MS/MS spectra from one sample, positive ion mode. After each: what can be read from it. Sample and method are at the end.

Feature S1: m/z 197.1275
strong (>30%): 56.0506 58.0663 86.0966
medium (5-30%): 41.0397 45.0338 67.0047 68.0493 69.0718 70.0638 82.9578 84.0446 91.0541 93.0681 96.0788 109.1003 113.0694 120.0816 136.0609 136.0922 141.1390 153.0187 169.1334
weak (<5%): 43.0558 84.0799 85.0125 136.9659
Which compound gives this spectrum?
Ion C10H17N2O2+, likely [M+H]+ of C10H16N2O2; structure open. Confidence 0.72.
Peak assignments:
  41.0397 C3H5+ (loss of C7H12N2O2)
  45.0338 C2H5O+ (loss of C8H12N2O)
  56.0506 C3H6N+ (loss of C7H11NO2)
  58.0663 C3H8N+ (loss of C7H9NO2)
  68.0493 C4H6N+ (loss of C6H11NO2)
  70.0638 C4H8N+ (loss of C6H9NO2)
  84.0446 C4H6NO+ (loss of C6H11NO)
  86.0966 C5H12N+ (loss of C5H5NO2)
  91.0541 C7H7+ (loss of C3H10N2O2)
  109.1003 C8H13+ (loss of C2H4N2O2)
  113.0694 C5H9N2O+ (loss of C5H8O)
  120.0816 C8H10N+ (loss of C2H7NO2)
  141.1390 C8H17N2+ (loss of C2O2)
  169.1334 C9H17N2O+ (loss of CO)

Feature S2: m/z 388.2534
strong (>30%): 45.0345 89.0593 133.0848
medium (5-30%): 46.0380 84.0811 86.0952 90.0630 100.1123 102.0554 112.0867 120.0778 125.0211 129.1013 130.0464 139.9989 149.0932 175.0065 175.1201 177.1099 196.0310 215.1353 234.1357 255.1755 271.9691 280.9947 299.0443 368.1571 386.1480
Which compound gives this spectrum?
Best ion formula, uncertain: C16H38NO9+. Confidence 0.57.
Peak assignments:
  45.0345 C2H5O+
  89.0593 C4H9O2+
  133.0848 C6H13O3+

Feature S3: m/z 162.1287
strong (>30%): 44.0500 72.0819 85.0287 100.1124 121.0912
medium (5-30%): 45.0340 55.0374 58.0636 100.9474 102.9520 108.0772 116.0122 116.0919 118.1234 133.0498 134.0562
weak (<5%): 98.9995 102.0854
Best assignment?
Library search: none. Formula: undetermined. Small ions: 44.0500 C2H6N+.

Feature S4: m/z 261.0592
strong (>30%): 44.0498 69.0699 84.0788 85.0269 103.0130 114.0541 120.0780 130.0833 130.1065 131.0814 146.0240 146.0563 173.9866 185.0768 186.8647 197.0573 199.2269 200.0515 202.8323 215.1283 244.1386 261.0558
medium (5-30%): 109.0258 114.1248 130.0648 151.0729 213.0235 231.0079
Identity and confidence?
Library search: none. Formula: undetermined. Losses from the precursor: C6H8O6 to 85.0269. Small ions: 69.0699 C5H9+, 44.0498 C2H6N+.

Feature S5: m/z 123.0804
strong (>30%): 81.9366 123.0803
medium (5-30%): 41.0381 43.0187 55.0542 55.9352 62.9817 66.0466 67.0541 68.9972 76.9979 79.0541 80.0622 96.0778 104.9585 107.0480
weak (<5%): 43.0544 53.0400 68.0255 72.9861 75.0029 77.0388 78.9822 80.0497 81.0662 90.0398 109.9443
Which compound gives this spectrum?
Best ion formula, uncertain: C8H11O+. This spectrum alone may not be enough to confirm it. Much of the strong signal is not assigned to this ion.

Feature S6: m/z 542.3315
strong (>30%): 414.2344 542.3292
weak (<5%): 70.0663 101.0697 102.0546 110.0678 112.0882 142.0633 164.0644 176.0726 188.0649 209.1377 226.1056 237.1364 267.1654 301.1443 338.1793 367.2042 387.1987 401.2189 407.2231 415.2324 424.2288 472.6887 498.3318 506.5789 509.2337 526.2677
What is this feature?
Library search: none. Formula: undetermined. Small ions: 102.0546 C4H8NO2+, 101.0697 C4H9N2O+.

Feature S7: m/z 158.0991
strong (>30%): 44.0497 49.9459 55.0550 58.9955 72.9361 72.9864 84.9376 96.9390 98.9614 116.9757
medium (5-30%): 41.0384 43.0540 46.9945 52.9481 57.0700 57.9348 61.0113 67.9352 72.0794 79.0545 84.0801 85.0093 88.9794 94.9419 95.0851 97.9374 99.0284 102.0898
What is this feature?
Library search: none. Formula: undetermined. Small ions: 95.0851 C7H11+, 84.0801 C5H10N+, 72.0794 C4H10N+, 57.0700 C4H9+, 55.0550 C4H7+, 44.0497 C2H6N+, 43.0540 C3H7+, 41.0384 C3H5+. Possible markers: 84.0801 (lysine or pipecolate immonium).

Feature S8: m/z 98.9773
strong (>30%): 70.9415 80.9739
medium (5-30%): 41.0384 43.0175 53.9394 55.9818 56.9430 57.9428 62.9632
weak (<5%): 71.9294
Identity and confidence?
Likely inorganic or metal-containing ion. Confidence 0.80.

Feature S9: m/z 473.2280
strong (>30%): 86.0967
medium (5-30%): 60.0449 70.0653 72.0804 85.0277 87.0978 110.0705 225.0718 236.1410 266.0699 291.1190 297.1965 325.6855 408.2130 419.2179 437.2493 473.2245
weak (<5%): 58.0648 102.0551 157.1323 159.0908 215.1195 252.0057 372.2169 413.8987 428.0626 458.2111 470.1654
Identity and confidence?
Ion C25H33N2O7+, likely [M+H]+ of C25H32N2O7; structure open. Confidence 0.74.
Ranked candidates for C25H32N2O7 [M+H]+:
  2-Hydroxy-imipramine glucuronide, CN(C)CCCN1c2ccccc2CCc2cc(OC3OC(C(=O)O)C(O)C(O)C3O)ccc21 0.38
  other 0.62
Peak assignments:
  58.0648 C3H8N+
  60.0449 C2H6NO+
  70.0653 C4H8N+
  72.0804 C4H10N+
  85.0277 C4H5O2+
  86.0967 C5H12N+
  102.0551 C4H8NO2+
  157.1323 C8H17N2O+
  159.0908 C10H11N2+
  225.0718 C6H13N2O7+
  291.1190 C11H19N2O7+ (loss of C14H14)
  297.1965 C19H25N2O+ (loss of C6H8O6)
  419.2179 C22H31N2O6+ (loss of C3H2O)
  473.2245 precursor

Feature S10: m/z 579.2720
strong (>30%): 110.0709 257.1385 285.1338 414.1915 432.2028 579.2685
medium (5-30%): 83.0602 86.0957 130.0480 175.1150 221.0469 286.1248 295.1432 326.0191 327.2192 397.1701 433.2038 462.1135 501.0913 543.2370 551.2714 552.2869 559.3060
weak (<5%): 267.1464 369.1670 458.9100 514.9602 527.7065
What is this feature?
Best ion formula, uncertain: C33H35N6O4+. Confidence 0.79.
Peak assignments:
  83.0602 C4H7N2+
  86.0957 C5H12N+
  110.0709 C5H8N3+
  257.1385 C14H17N4O+
  285.1338 C15H17N4O2+
  295.1432 C18H19N2O2+
  369.1670 C18H21N6O3+
  397.1701 C29H21N2+ (loss of C4H14N4O4)
  414.1915 C24H24N5O2+ (loss of C9H11NO2)
  551.2714 C32H35N6O3+ (loss of CO)
  579.2685 precursor

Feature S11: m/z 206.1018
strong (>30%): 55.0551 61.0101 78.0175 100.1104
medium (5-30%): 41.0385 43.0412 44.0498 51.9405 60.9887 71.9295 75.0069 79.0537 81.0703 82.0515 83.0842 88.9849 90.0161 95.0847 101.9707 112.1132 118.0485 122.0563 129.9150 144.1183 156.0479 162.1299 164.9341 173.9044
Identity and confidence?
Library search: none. Formula: undetermined. Small ions: 118.0485 C4H8NO3+, 81.0703 C6H9+, 75.0069 C2H3O3+, 55.0551 C4H7+, 44.0498 C2H6N+, 41.0385 C3H5+.

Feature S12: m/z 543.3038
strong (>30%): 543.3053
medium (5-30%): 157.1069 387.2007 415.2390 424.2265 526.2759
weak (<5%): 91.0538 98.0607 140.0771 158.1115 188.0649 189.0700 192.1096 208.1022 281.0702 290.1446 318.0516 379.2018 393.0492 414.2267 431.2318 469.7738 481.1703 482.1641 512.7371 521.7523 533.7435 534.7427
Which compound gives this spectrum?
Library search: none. Ranked ion formulas (unconfirmed): C25H43N4O9+ 0.14. Losses from the precursor: NH3 to 526.2759. Small ions: 98.0607 C5H8NO+, 91.0538 C7H7+.

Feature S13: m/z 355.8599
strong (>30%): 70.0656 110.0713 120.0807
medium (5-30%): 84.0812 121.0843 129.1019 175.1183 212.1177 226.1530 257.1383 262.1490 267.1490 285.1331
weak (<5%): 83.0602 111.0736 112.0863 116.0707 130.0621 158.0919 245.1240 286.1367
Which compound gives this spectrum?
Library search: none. Formula: undetermined. Small ions: 120.0807 C8H10N+, 84.0812 C5H10N+, 70.0656 C4H8N+. Possible markers: 120.0807 (phenylalanine immonium), 84.0812 (lysine or pipecolate immonium), 70.0656 (proline immonium).

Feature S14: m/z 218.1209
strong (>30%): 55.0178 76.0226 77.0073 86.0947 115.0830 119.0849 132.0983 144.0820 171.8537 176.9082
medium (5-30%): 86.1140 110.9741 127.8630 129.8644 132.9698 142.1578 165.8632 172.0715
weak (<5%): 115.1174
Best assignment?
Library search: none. Formula: undetermined. Small ions: 142.1578 C9H20N+, 55.0178 C3H3O+.

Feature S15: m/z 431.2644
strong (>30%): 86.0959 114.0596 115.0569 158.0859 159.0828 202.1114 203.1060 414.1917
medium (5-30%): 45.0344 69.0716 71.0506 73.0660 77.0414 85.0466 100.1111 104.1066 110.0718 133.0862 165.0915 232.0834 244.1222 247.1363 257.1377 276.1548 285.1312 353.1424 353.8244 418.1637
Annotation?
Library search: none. Formula: undetermined. Small ions: 104.1066 C5H14NO+, 100.1111 C6H14N+, 86.0959 C5H12N+, 45.0344 C2H5O+. Possible markers: 86.0959 (leucine or isoleucine immonium).

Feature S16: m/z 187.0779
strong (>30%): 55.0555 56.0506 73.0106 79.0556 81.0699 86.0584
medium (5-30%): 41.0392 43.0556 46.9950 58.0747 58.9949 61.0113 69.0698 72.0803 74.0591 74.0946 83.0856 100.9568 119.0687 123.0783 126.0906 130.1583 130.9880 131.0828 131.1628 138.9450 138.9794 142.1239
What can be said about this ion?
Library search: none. Formula: undetermined. Small ions: 83.0856 C6H11+, 81.0699 C6H9+, 69.0698 C5H9+, 41.0392 C3H5+.

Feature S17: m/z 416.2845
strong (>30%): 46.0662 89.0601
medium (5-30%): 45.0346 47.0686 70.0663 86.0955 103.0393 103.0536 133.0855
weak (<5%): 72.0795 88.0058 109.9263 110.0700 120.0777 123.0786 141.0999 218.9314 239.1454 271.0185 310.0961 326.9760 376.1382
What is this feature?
Best ion formula, uncertain: C18H42NO9+. A better scan would help confirm this. Confidence 0.72.
Peak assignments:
  45.0346 C2H5O+
  89.0601 C4H9O2+
  103.0393 C4H7O3+
  103.0536 C8H7+
  133.0855 C6H13O3+

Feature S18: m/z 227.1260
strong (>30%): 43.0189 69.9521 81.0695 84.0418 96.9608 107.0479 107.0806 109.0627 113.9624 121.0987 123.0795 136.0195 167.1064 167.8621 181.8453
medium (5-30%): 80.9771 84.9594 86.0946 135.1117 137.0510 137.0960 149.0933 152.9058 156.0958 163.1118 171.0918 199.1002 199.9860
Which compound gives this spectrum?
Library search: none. Formula: undetermined. Losses from the precursor: C6H10O4 to 81.0695. Small ions: 135.1117 C5H15N2O2+, 107.0806 C3H11N2O2+, 81.0695 C6H9+, 43.0189 C2H3O+.

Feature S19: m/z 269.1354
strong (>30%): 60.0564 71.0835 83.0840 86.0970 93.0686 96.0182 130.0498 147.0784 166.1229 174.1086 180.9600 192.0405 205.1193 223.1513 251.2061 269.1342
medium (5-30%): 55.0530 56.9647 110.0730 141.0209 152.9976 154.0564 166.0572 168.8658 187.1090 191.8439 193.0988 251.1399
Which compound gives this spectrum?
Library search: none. Formula: undetermined. Losses from the precursor: CH2O2 + H2O to 205.1193. Small ions: 96.0182 C3H2N3O+, 55.0530 C4H7+.

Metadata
Organism or sample type: Homo sapiens
MS platform: 6545 Q-TOF LC/MS
Data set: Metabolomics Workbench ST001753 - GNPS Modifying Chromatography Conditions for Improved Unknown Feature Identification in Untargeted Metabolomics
